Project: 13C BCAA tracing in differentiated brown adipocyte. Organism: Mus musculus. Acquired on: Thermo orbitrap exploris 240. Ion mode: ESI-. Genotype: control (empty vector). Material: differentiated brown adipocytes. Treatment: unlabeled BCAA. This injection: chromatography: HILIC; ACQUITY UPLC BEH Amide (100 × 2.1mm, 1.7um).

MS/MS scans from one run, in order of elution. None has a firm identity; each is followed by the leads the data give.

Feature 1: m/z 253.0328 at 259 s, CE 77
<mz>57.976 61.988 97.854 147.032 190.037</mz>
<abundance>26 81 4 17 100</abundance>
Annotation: Ranked ion formulas (unconfirmed): C7H13N2O4S2-, score 0.25.

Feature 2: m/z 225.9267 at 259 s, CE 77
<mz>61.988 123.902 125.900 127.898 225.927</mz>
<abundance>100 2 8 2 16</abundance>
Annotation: Ranked ion formulas (unconfirmed): C3H2BrFN3O3-, score 1.00.

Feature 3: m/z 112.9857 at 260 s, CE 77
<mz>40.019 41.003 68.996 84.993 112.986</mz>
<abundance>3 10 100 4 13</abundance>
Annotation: Precursor loses CO2 to 68.996. [M-H]- of C2HF3O2, probably Trifluoroacetic acid, O=C(O)C(F)(F)F. This scan alone may not settle the call. Estimated probability 0.78.
Structure candidates for C2HF3O2 [M-H]-, most likely first: Trifluoroacetic acid, O=C(O)C(F)(F)F: 0.78 | other: 0.22

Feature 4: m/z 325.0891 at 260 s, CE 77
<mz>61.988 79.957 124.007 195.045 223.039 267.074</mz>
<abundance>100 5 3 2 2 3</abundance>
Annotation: Ranked ion formulas (unconfirmed): C10H17N2O10-, score 0.47.

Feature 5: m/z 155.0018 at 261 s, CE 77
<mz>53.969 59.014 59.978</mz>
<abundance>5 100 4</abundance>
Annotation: Tentative composition C3H7O5S-. This scan alone may not settle the call. Estimated probability 0.72.

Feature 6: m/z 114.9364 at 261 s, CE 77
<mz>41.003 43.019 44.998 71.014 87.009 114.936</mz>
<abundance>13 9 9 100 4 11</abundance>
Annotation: Unassigned. The spectrum may be mixed.

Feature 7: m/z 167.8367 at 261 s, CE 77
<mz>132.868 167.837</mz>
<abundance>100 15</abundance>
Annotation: Likely inorganic or metal-containing ion. Estimated probability 0.65.

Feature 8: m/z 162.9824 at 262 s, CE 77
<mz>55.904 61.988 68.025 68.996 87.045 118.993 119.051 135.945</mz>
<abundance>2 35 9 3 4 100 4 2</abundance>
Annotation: Precursor loses CO2 to 118.993. Tentative composition C3F5O2-. Estimated probability 0.87.

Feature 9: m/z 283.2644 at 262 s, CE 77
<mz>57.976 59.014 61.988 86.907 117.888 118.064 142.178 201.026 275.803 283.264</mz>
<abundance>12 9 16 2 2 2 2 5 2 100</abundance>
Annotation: Tentative composition C18H35O2-.

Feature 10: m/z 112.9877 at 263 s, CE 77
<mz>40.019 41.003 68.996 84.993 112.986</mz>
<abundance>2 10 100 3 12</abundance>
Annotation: Likely formula C4H2O4 ([M-H]-, ion C4HO4-).

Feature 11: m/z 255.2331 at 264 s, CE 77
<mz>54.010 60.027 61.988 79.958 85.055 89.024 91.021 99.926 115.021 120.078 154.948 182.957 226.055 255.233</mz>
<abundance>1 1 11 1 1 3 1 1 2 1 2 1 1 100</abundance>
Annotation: Composition C16H31O2-; not identified further. This scan alone may not settle the call.

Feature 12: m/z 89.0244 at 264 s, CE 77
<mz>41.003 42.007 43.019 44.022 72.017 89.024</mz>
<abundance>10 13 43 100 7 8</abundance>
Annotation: Precursor loses CH2O2 to 43.019. Composition C3H5O3-; not identified further. Much of the strong signal is not assigned to this ion.

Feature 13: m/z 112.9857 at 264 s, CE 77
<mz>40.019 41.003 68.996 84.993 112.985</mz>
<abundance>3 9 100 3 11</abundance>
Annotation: Precursor loses CO2 to 68.996. [M-H]- of C2HF3O2, probably Trifluoroacetic acid, O=C(O)C(F)(F)F. Likely class: Carboxylic acids and derivatives. This scan alone may not settle the call. Estimated probability 0.78.
Structure candidates for C2HF3O2 [M-H]-, most likely first: Trifluoroacetic acid, O=C(O)C(F)(F)F: 0.78 | other: 0.22

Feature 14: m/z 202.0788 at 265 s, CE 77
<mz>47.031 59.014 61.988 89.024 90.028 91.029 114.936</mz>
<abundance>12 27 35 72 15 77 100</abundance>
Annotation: No annotation.

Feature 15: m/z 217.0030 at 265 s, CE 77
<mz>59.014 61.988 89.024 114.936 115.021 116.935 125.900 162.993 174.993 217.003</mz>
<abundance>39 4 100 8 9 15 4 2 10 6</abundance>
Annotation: Small ions: 89.024 C3H5O3-, 59.014 C2H3O2-. Possible markers: 89.024 (lactate). Ranked ion formulas (unconfirmed): C4H11O6P2-, score 0.36. The spectrum may be mixed.
